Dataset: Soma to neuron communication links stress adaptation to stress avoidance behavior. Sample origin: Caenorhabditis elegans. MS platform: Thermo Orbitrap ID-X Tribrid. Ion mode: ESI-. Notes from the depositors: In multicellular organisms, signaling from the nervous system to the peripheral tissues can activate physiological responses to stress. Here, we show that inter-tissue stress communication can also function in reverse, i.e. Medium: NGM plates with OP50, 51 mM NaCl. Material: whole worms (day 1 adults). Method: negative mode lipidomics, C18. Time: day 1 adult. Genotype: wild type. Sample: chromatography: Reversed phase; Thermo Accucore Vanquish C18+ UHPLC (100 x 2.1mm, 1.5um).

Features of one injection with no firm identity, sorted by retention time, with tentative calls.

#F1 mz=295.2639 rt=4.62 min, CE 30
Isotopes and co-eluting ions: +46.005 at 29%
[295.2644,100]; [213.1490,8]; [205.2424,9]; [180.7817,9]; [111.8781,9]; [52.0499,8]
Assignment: Best ion formula, uncertain: C19H35O2-. This ion alone may not settle the call.

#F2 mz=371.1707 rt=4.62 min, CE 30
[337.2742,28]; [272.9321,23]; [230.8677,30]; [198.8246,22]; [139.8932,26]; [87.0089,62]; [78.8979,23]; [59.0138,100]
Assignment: Best ion formula, uncertain: C18H27O8-. (p = 0.59) The spectrum may be mixed.

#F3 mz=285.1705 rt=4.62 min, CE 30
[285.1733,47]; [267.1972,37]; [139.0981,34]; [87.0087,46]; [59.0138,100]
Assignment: Assigned ions: 87.0087 C3H3O3-, 59.0138 C2H3O2-. Best ion formula, uncertain: C15H25O5-. (p = 0.62) The spectrum may be mixed.

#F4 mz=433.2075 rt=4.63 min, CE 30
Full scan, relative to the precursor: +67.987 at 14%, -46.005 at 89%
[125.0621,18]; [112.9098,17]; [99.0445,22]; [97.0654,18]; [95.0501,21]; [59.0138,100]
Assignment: Ion formula C20H33O10-; adduct and structure open. A better scan would help confirm this. (p = 0.95)

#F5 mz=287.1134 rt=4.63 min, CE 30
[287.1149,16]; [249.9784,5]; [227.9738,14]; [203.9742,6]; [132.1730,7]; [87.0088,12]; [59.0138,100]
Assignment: Best ion formula, uncertain: C13H19O7-. (p = 0.56) The spectrum may be mixed.

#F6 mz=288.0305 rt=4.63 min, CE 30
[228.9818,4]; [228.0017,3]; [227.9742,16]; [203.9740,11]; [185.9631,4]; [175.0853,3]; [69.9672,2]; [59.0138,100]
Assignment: Tentative formulas, best first: C11H12Cl2N3O2- (score 0.66, explains 81%). Top candidate: [M-H]- of C11H13Cl2N3O2. Under C11H12Cl2N3O2-: peaks explained: 227.9742 C8H4Cl2N3O-, 203.9740 C6H4Cl2N3O-, 59.0138 C2H3O2-. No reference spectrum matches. The spectrum may be mixed.

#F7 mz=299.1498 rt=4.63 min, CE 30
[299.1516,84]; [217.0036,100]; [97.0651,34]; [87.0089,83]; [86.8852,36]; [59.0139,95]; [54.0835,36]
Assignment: Best ion formula, uncertain: C15H23O6-. This ion alone may not settle the call. (p = 0.84) The spectrum may be mixed.

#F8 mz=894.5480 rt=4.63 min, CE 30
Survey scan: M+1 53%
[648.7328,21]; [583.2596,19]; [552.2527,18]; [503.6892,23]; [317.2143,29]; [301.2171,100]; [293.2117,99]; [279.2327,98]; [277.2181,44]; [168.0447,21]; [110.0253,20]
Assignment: Tentatively CCCCCC=CCC=CCC=CC=CC(O)CCCC(=O)OC(COC(=O)CCCCCCCCc1oc(CCC)c(C)c1C)COP(=O)([O-])OCC[N+](C)(C)C or a related isomer (C46H78NO10P, [M+CH3COO]-). A better scan would help confirm this. (p = 0.52)
